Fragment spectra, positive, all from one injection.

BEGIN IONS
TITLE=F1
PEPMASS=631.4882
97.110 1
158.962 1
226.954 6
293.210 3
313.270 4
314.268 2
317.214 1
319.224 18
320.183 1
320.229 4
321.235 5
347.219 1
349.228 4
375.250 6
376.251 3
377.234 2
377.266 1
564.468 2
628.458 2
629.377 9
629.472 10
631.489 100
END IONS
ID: Ion formula C37H68NaO6+; adduct and structure open. This scan alone may not settle the call. Elutes at 555 s.

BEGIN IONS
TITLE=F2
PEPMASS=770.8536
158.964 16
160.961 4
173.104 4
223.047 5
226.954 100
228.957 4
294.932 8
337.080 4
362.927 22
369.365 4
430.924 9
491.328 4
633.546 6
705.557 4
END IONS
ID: Reads as salt cluster ion (C11H7O18F6Na10+). Confidence 0.90. Elutes at 677 s.

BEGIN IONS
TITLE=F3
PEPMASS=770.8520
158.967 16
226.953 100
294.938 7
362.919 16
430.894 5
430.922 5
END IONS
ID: Reads as salt cluster ion (C11H7O18F6Na10+). Confidence 0.90. Elutes at 737 s.

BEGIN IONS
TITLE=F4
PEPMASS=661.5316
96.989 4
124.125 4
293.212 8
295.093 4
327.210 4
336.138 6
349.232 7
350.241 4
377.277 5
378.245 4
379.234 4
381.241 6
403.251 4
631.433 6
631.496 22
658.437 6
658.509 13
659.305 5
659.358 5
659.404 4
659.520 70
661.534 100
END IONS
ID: Tentative composition C39H72NaO6+. Elutes at 566 s.

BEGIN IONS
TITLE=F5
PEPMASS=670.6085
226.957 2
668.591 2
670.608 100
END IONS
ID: Likely inorganic or metal-containing ion. This scan alone may not settle the call. Confidence 0.72. Elutes at 685 s.

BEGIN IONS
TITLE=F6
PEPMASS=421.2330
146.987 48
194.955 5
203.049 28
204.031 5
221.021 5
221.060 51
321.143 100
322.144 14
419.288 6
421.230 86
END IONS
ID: Tentative composition C18H39NaO7P+. This scan alone may not settle the call. Elutes at 691 s.

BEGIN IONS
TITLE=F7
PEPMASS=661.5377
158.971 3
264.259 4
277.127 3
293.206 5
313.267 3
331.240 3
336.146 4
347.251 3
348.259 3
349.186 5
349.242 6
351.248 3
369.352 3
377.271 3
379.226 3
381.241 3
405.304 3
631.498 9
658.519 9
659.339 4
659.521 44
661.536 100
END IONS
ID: Tentative composition C41H73O6+. This scan alone may not settle the call. Elutes at 567 s.

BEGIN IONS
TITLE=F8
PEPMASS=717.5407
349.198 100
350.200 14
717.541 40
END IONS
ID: Ion C45H74NaO5+, likely [M+Na]+ of C45H74O5; structure open. Likely class: Steroids and steroid derivatives. Confidence 0.82. Elutes at 714 s.
Possible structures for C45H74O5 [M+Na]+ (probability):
CCCCCC(O)C=CC1C(O)CC(O)C1CC=CCC(=O)OC1CCC2(C)C(=CCC3C2CCC2(C)C(C(C)CCCC(C)C)CCC32)C1, p=45%
none of these, p=55%

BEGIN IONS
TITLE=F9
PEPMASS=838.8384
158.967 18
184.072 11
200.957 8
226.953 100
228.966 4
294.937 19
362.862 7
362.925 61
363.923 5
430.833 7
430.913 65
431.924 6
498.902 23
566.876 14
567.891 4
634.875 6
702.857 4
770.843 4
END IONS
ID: Reads as salt cluster ion (C12H8O20F6Na11+). Confidence 0.89. Elutes at 738 s.

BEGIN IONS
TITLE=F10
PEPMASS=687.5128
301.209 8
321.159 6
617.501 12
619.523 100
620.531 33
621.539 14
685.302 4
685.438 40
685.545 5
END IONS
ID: Likely inorganic or metal-containing ion. Confidence 0.80. Elutes at 649 s.

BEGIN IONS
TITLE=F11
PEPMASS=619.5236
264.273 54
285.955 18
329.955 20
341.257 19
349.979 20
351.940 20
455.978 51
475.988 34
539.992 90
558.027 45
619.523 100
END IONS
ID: Tentative composition C39H71O5+. This ion alone may not settle the call. Much of the strong signal is not assigned to this ion. Elutes at 661 s.

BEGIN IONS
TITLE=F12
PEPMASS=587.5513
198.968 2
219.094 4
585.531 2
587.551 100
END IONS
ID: Likely inorganic or metal-containing ion. This scan alone may not settle the call. Confidence 0.75. Elutes at 638 s.

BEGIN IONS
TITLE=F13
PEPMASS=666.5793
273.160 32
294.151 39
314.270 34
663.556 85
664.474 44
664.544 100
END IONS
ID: Likely inorganic or metal-containing ion. This scan alone may not settle the call. Confidence 0.67. Elutes at 623 s.

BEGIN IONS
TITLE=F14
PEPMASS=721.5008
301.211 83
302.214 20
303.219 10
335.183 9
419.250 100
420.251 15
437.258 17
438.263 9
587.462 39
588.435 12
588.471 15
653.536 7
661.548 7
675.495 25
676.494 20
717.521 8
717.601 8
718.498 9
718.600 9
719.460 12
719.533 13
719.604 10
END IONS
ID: Neutral losses: CH2O2 to 675.495. Ranked ion formulas (unconfirmed): C40H69N2O9+, score 0.14. Elutes at 571 s.

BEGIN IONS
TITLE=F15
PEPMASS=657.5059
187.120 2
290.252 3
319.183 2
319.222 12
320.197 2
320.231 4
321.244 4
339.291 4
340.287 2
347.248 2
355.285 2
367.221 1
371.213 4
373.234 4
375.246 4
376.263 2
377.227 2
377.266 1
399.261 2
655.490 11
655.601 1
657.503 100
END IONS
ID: Tentative composition C39H70NaO6+. This scan alone may not settle the call. Confidence 0.81. Elutes at 556 s.
Fragment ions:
319.222 C18H32NaO3+
321.244 C20H33O3+
339.291 C21H39O3+
373.234 C21H34NaO4+
375.246 C21H36NaO4+
657.503 C39H70NaO6+ precursor

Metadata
Source given for the study: animalia
Acquired on: maXis
Preparation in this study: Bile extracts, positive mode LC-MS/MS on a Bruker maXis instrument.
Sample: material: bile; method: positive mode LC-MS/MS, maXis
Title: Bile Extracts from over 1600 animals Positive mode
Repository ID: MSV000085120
